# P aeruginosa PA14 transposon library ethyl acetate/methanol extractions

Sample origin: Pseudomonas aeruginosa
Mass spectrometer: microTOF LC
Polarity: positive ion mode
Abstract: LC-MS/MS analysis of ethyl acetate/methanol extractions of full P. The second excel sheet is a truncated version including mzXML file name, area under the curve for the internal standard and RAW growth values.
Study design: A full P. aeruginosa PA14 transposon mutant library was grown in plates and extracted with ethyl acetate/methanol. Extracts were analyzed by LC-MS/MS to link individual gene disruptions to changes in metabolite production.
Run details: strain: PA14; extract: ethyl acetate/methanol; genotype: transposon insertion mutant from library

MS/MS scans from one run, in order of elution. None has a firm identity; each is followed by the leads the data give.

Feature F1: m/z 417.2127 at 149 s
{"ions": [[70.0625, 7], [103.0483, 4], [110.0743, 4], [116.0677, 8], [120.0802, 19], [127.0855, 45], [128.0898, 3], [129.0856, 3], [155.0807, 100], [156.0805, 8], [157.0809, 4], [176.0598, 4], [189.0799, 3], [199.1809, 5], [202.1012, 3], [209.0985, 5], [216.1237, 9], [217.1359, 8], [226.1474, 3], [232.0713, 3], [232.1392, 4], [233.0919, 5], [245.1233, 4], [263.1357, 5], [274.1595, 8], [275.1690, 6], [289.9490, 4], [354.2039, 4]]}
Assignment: Best ion formula, uncertain: C21H29N4O5+. This scan alone may not settle the call. Confidence 0.82.
Chance of each structure for C21H28N4O5 [M+H]+: NC(Cc1ccccc1)C(=O)N1CCCC1C(=O)NCC(=O)N1CCCC1C(=O)O (11%); NCC(=O)N1CCCC1C(=O)NC(Cc1ccccc1)C(=O)N1CCCC1C(=O)O (in silico) (4%); none of these (85%)
Peaks: m/z 120.0802 C8H10N+; m/z 127.0855 C6H11N2O+; m/z 155.0807 C7H11N2O2+; m/z 156.0805 C11H10N+; m/z 199.1809 C11H23N2O+; m/z 216.1237 C10H18NO4+; m/z 233.0919 C12H13N2O3+; m/z 274.1595 C20H20N+; m/z 275.1690 C11H23N4O4+

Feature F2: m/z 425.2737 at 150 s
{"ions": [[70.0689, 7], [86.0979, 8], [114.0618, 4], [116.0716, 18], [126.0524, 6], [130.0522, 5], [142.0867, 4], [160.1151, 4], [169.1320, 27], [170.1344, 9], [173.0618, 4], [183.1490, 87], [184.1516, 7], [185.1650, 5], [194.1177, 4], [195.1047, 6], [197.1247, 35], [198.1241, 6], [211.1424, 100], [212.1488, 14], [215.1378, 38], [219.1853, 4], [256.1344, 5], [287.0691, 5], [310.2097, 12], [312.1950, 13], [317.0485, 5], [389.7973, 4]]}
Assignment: Ion C21H37N4O5+, likely [M+H]+ of C21H36N4O5; structure open. This scan alone may not settle the call. Confidence 0.86.
Chance of each structure for C21H36N4O5 [M+H]+: CC(C)CC(N)C(=O)N1CCCC1C(=O)NC(C(=O)N1CCCC1C(=O)O)C(C)C (in silico) (12%); CCC(C)C(N)C(=O)N1CCCC1C(=O)NC(C(=O)N1CCCC1C(=O)O)C(C)C (in silico) (4%); none of these (84%)
Peaks: m/z 86.0979 C5H12N+; m/z 116.0716 C5H10NO2+; m/z 142.0867 C7H12NO2+; m/z 169.1320 C9H17N2O+; m/z 183.1490 C10H19N2O+; m/z 185.1650 C10H21N2O+; m/z 197.1247 C5H17N4O4+; m/z 198.1241 C9H16N3O2+; m/z 211.1424 C11H19N2O2+; m/z 215.1378 C10H19N2O3+; m/z 219.1853 C14H23N2+; m/z 310.2097 C16H28N3O3+; m/z 312.1950 C20H26NO2+

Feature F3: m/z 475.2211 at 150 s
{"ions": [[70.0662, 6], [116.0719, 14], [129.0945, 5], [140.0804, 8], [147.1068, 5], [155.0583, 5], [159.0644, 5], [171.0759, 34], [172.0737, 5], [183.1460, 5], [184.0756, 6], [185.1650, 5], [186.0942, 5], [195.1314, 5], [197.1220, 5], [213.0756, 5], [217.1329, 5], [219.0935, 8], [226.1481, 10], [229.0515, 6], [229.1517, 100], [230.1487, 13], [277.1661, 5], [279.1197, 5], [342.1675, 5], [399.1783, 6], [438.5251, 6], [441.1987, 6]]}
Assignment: Ion C20H35N4O7S+, likely [M+H]+ of C20H34N4O7S; structure open. This scan alone may not settle the call. Confidence 0.89.
Peaks: m/z 70.0662 C4H8N+; m/z 116.0719 C5H10NO2+; m/z 140.0804 C6H10N3O+; m/z 171.0759 C7H11N2O3+; m/z 185.1650 C10H21N2O+; m/z 186.0942 C9H16NOS+; m/z 195.1314 C7H19N2O4+; m/z 197.1220 C5H17N4O4+; m/z 217.1329 C13H17N2O+; m/z 219.0935 C12H15N2S+; m/z 229.1517 C11H21N2O3+; m/z 230.1487 C10H20N3O3+

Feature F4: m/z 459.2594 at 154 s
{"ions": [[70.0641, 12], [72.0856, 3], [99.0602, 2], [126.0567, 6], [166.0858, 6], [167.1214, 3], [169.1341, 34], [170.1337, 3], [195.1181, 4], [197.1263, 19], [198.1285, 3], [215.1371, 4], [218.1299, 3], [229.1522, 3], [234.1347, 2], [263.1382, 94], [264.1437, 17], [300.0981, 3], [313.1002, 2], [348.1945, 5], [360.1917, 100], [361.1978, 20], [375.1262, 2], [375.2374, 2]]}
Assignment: Ion C24H35N4O5+, likely [M+H]+ of C24H34N4O5; structure open. This scan alone may not settle the call. Confidence 0.71.
Chance of each structure for C24H34N4O5 [M+H]+: CC(C)C(N)C(=O)N1CCCC1C(=O)N1CCCC1C(=O)NC(Cc1ccccc1)C(=O)O (in silico) (10%); CC(C)C(N)C(=O)N1CCCC1C(=O)NC(Cc1ccccc1)C(=O)N1CCCC1C(=O)O (in silico) (4%); none of these (86%)
Peaks: m/z 70.0641 C4H8N+; m/z 166.0858 C9H12NO2+; m/z 169.1341 C9H17N2O+; m/z 195.1181 C15H15+; m/z 197.1263 C10H17N2O2+; m/z 263.1382 C14H19N2O3+; m/z 360.1917 C19H26N3O4+

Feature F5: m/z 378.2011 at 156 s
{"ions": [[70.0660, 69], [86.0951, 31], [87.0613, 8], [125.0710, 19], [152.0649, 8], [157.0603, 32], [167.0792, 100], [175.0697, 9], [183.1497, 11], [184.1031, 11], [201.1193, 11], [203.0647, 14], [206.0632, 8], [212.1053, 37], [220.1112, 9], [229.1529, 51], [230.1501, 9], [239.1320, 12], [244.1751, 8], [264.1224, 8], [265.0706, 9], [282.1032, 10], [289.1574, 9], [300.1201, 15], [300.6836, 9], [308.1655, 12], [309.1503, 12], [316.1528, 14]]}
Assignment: Best ion formula, uncertain: C19H28N3O5+. This scan alone may not settle the call. Confidence 0.57.
Peaks: m/z 70.0660 C4H8N+; m/z 86.0951 C5H12N+; m/z 125.0710 C6H9N2O+; m/z 152.0649 C3H10N3O4+; m/z 157.0603 C6H9N2O3+; m/z 167.0792 C8H11N2O2+; m/z 175.0697 C6H11N2O4+; m/z 183.1497 C10H19N2O+; m/z 203.0647 C7H11N2O5+; m/z 212.1053 C14H14NO+; m/z 220.1112 C16H14N+; m/z 229.1529 C11H21N2O3+; m/z 230.1501 C10H20N3O3+; m/z 264.1224 C14H18NO4+; m/z 300.1201 C17H18NO4+; m/z 316.1528 C18H22NO4+

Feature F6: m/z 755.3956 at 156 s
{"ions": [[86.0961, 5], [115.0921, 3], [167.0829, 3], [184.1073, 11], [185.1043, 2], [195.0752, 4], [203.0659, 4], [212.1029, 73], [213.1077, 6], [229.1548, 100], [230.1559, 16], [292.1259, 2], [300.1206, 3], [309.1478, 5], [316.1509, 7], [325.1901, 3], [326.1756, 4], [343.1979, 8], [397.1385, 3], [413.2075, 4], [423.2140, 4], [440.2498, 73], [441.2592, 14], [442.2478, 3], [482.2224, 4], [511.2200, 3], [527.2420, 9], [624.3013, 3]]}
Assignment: Ion C33H55N8O12+, likely [M+H]+ of C33H54N8O12; structure open. Confidence 0.89.
Peaks: m/z 86.0961 C5H12N+; m/z 184.1073 C8H14N3O2+; m/z 212.1029 C9H14N3O3+; m/z 229.1548 C11H21N2O3+

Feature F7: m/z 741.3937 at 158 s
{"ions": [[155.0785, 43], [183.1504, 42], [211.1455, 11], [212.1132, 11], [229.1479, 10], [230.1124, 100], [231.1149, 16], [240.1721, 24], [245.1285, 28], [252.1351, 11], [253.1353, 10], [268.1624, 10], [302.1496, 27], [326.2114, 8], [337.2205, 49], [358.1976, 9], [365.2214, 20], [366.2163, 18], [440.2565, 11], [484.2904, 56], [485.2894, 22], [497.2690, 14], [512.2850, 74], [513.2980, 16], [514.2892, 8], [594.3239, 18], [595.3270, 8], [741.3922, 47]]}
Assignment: [M+H]+ of C36H52N8O9; a weak lead is CCC(C)C(NC(=O)C1CCCN1C(=O)CNC(=O)C1CCCN1C(=O)C(N)Cc1ccccc1)C(=O)N1CCCC1C(=O)NC(CC(N)=O)C(=O)O or something close to it. Confidence 0.52.
Chance of each structure for C36H52N8O9 [M+H]+: CCC(C)C(NC(=O)C1CCCN1C(=O)CNC(=O)C1CCCN1C(=O)C(N)Cc1ccccc1)C(=O)N1CCCC1C(=O)NC(CC(N)=O)C(=O)O (52%); CC(C)CC(NC(=O)C1CCCN1C(=O)CNC(=O)C1CCCN1C(=O)C(N)Cc1ccccc1)C(=O)N1CCCC1C(=O)NC(CC(N)=O)C(=O)O (in silico) (3%); none of these (45%)
Peaks: m/z 183.1504 C10H19N2O+; m/z 741.3922 C36H53N8O9+ precursor

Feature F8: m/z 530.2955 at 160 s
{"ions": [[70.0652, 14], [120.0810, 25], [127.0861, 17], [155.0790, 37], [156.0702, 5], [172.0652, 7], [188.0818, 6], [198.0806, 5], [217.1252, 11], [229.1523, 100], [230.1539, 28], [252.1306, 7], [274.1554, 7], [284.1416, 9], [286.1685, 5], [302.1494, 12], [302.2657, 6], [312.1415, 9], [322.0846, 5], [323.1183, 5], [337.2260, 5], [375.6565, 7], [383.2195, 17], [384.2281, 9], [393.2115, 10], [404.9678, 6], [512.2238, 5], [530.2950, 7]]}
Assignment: Ion C27H40N5O6+, likely [M+H]+ of C27H39N5O6; structure open. This scan alone may not settle the call. Confidence 0.75.
Chance of each structure for C27H39N5O6 [M+H]+: CCC(C)C(NC(=O)C1CCCN1C(=O)CNC(=O)C1CCCN1C(=O)C(N)Cc1ccccc1)C(=O)O (26%); CC(C)CC(NC(=O)C1CCCN1C(=O)CNC(=O)C1CCCN1C(=O)C(N)Cc1ccccc1)C(=O)O (in silico) (6%); CCC(C)C(NC(=O)C1CCCN1C(=O)C(Cc1ccccc1)NC(=O)C1CCCN1C(=O)CN)C(=O)O (3%); none of these (65%)
Peaks: m/z 70.0652 C4H8N+; m/z 120.0810 C8H10N+; m/z 127.0861 C6H11N2O+; m/z 188.0818 C10H10N3O+; m/z 229.1523 C11H21N2O3+; m/z 302.1494 C16H20N3O3+; m/z 384.2281 C22H30N3O3+; m/z 530.2950 C27H40N5O6+ precursor

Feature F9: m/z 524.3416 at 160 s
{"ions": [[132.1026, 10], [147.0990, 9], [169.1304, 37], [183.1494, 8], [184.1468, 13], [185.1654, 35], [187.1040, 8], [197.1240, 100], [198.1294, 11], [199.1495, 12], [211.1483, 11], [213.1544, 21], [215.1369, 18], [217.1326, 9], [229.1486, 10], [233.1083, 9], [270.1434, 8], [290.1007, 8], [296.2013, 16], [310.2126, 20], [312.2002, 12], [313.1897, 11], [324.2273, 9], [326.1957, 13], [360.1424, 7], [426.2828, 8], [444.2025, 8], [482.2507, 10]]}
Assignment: Ion C26H46N5O6+, likely [M+H]+ of C26H45N5O6; structure open. This scan alone may not settle the call. Confidence 0.75.
Chance of each structure for C26H45N5O6 [M+H]+: CC(C)CC(NC(=O)C(N)C(C)C)C(=O)N1CCCC1C(=O)NC(C(=O)N1CCCC1C(=O)O)C(C)C (43%); none of these (57%)
Peaks: m/z 132.1026 C6H14NO2+; m/z 183.1494 C10H19N2O+; m/z 185.1654 C10H21N2O+; m/z 197.1240 C5H17N4O4+; m/z 199.1495 C15H19+; m/z 211.1483 C16H19+; m/z 217.1326 C13H17N2O+; m/z 233.1083 C16H13N2+; m/z 270.1434 C12H20N3O4+; m/z 310.2126 C16H28N3O3+; m/z 312.2002 C14H26N5O3+; m/z 324.2273 C17H30N3O3+; m/z 326.1957 C17H28NO5+

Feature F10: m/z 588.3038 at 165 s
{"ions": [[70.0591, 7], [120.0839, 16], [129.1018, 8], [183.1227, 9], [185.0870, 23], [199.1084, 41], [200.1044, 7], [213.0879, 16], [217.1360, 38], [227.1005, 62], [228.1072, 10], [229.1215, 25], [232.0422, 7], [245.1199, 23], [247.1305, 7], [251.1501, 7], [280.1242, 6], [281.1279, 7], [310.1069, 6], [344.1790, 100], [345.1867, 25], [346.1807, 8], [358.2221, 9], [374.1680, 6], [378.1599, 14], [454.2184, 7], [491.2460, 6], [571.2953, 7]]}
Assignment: Ion C29H42N5O8+, likely [M+H]+ of C29H41N5O8; structure open. This scan alone may not settle the call. Confidence 0.85.
Peaks: m/z 129.1018 C6H13N2O+; m/z 183.1227 C8H15N4O+; m/z 199.1084 C9H15N2O3+; m/z 227.1005 C10H15N2O4+; m/z 229.1215 C15H17O2+; m/z 232.0422 C8H10NO7+; m/z 280.1242 C8H18N5O6+; m/z 281.1279 C17H17N2O2+; m/z 378.1599 C13H24N5O8+; m/z 491.2460 C24H35N4O7+

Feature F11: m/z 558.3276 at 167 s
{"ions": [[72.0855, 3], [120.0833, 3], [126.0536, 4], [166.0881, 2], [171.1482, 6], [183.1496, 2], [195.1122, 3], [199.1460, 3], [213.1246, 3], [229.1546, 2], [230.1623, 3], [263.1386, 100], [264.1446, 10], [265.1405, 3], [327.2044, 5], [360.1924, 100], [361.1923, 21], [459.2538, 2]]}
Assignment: [M+H]+ of C29H43N5O6; probably CC(C)C(N)C(=O)NC(C(=O)N1CCCC1C(=O)N1CCCC1C(=O)NC(Cc1ccccc1)C(=O)O)C(C)C or a near isomer. Likely class: Polypeptides. Confidence 0.77.
Chance of each structure for C29H43N5O6 [M+H]+: CC(C)C(N)C(=O)NC(C(=O)N1CCCC1C(=O)N1CCCC1C(=O)NC(Cc1ccccc1)C(=O)O)C(C)C (77%); none of these (23%)
Peaks: m/z 171.1482 C9H19N2O+; m/z 263.1386 C14H19N2O3+; m/z 360.1924 C19H26N3O4+

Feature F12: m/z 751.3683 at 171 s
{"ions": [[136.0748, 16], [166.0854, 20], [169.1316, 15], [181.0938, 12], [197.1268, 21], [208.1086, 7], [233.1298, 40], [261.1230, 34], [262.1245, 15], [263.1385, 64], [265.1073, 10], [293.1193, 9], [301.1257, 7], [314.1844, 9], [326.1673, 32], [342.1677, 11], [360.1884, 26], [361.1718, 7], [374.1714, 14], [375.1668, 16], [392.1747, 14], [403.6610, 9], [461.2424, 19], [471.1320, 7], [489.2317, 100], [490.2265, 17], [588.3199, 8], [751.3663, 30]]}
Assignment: [M+H]+ of C38H50N6O10; probably CC(C)C(NC(=O)C1CCCN1C(=O)C(N)Cc1ccc(O)cc1)C(=O)NC(CCC(=O)O)C(=O)N1CCCC1C(=O)NC(Cc1ccccc1)C(=O)O or a near isomer. Confidence 0.75.
Chance of each structure for C38H50N6O10 [M+H]+: CC(C)C(NC(=O)C1CCCN1C(=O)C(N)Cc1ccc(O)cc1)C(=O)NC(CCC(=O)O)C(=O)N1CCCC1C(=O)NC(Cc1ccccc1)C(=O)O (75%); none of these (25%)
Peaks: m/z 136.0748 C8H10NO+; m/z 166.0854 C9H12NO2+; m/z 197.1268 C10H17N2O2+; m/z 261.1230 C14H17N2O3+; m/z 263.1385 C14H19N2O3+; m/z 471.1320 C24H23O10+; m/z 751.3663 C38H51N6O10+ precursor

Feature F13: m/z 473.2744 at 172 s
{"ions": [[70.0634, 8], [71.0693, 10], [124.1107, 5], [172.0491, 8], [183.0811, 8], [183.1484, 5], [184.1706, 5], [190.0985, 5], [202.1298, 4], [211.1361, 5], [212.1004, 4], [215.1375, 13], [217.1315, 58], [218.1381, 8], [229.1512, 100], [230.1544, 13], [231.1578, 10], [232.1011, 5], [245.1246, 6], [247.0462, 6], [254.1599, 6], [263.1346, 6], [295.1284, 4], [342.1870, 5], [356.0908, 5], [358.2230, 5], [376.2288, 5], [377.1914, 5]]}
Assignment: Ion C25H37N4O5+, likely [M+H]+ of C25H36N4O5; structure open. This scan alone may not settle the call. Confidence 0.84.
Chance of each structure for C25H36N4O5 [M+H]+: CCC(C)C(NC(=O)C1CCCN1C(=O)C(Cc1ccccc1)NC(=O)C1CCCN1)C(=O)O (in silico) (15%); CC(C)CC(NC(=O)C1CCCN1C(=O)C(Cc1ccccc1)NC(=O)C1CCCN1)C(=O)O (in silico) (3%); none of these (82%)
Peaks: m/z 70.0634 C4H8N+; m/z 124.1107 C8H14N+; m/z 172.0491 C9H6N3O+; m/z 183.0811 C13H11O+; m/z 183.1484 C10H19N2O+; m/z 184.1706 C11H22NO+; m/z 212.1004 C9H14N3O3+; m/z 215.1375 C10H19N2O3+; m/z 217.1315 C13H17N2O+; m/z 218.1381 C10H20NO4+; m/z 229.1512 C11H21N2O3+; m/z 247.0462 C10H7N4O4+; m/z 263.1346 C9H19N4O5+; m/z 342.1870 C24H24NO+

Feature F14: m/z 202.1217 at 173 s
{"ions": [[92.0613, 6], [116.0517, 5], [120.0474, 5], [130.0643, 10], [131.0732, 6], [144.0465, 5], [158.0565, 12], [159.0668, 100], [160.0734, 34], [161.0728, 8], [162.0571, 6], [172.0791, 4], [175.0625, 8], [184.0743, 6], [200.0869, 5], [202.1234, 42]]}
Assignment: [M+H]+ of C13H15NO, probably 2-butyl-1H-quinolin-4-one, CCCCc1cc(=O)c2ccccc2[nH]1. Confidence 0.74.
Chance of each structure for C13H15NO [M+H]+: 2-butyl-1H-quinolin-4-one, CCCCc1cc(=O)c2ccccc2[nH]1 (74%); 2-(2-methylpropyl)-1H-quinolin-4-one, CC(C)Cc1cc(=O)c2ccccc2[nH]1 (3%); none of these (23%)
Peaks: m/z 130.0643 C9H8N+; m/z 160.0734 C10H10NO+; m/z 202.1234 C13H16NO+ precursor

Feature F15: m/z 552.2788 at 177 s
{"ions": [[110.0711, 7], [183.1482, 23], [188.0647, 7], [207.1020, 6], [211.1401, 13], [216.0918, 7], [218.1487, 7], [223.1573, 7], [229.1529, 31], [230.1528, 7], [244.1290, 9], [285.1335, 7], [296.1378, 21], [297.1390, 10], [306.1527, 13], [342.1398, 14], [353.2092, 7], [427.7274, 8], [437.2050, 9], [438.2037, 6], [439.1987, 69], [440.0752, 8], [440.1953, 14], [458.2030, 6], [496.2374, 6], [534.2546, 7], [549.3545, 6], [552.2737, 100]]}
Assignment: Best ion formula, uncertain: C27H39N5NaO6+. Another ion of the same compound would help confirm this. Confidence 0.64.
Peaks: m/z 110.0711 C5H8N3+; m/z 207.1020 C12H15O3+; m/z 438.2037 C24H28N3O5+; m/z 552.2737 C27H39N5NaO6+ precursor

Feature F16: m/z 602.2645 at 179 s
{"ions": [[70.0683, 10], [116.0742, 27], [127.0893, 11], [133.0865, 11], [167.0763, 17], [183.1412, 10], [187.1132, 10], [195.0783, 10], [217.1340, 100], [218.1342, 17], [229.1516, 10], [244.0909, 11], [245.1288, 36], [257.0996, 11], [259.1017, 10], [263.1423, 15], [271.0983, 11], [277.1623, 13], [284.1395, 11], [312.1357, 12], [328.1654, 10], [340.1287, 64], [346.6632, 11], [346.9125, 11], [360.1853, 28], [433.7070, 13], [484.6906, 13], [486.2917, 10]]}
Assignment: Ion C29H40N5O7S+, likely [M+H]+ of C29H39N5O7S; structure open. This scan alone may not settle the call. Confidence 0.89.
Chance of each structure for C29H39N5O7S [M+H]+: CSCCC(NC(=O)C1CCC(=O)N1)C(=O)N1CCCC1C(=O)NC(Cc1ccccc1)C(=O)N1CCCC1C(=O)O (in silico) (18%); none of these (82%)
Peaks: m/z 229.1516 C11H21N2O3+

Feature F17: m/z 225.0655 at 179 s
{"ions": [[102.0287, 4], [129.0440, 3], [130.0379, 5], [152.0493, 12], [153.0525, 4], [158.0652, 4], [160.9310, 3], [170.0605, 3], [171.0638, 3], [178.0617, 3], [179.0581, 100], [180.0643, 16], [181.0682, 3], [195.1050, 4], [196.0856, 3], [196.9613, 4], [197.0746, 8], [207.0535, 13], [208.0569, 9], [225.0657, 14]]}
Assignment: Tentatively phenazine-1-carboxylic acid, O=C(O)c1cccc2nc3ccccc3nc12 (C13H8N2O2, [M+H]+). This scan alone may not settle the call. Confidence 0.68.
Chance of each structure for C13H8N2O2 [M+H]+: phenazine-1-carboxylic acid, O=C(O)c1cccc2nc3ccccc3nc12 (68%); none of these (32%)
Peaks: m/z 152.0493 C11H6N+; m/z 179.0581 C12H7N2+; m/z 207.0535 C13H7N2O+; m/z 225.0657 C13H9N2O2+ precursor

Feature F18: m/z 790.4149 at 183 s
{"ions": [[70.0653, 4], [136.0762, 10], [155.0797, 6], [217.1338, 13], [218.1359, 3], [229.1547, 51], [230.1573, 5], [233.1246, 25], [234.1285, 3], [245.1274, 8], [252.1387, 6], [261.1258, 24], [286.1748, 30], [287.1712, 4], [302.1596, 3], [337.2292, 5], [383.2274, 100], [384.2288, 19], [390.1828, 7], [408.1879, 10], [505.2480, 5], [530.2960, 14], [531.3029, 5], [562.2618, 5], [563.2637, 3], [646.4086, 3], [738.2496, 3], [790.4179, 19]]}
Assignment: Ion C41H56N7O9+, likely [M+H]+ of C41H55N7O9; structure open. This scan alone may not settle the call. Confidence 0.72.
Chance of each structure for C41H55N7O9 [M+H]+: CCC(C)C(NC(=O)C1CCCN1C(=O)CNC(=O)C1CCCN1C(=O)C(Cc1ccccc1)NC(=O)C1CCCN1C(=O)C(N)Cc1ccc(O)cc1)C(=O)O (44%); none of these (56%)
Peaks: m/z 70.0653 C4H8N+; m/z 136.0762 C8H10NO+; m/z 217.1338 C13H17N2O+; m/z 229.1547 C11H21N2O3+; m/z 233.1246 C8H17N4O4+; m/z 245.1274 C14H17N2O2+; m/z 261.1258 C19H17O+; m/z 790.4179 C41H56N7O9+ precursor

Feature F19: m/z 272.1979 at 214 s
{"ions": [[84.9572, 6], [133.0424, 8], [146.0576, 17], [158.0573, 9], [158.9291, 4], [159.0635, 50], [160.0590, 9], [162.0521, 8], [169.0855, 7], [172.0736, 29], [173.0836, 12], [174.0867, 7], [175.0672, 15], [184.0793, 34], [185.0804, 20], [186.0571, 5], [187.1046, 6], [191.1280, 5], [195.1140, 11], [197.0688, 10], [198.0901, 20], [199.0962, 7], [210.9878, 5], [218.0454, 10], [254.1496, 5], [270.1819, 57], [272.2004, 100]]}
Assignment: Ion C18H26NO+, likely [M+H]+ of C18H25NO; structure open. Much of the strong signal is not assigned to this ion.
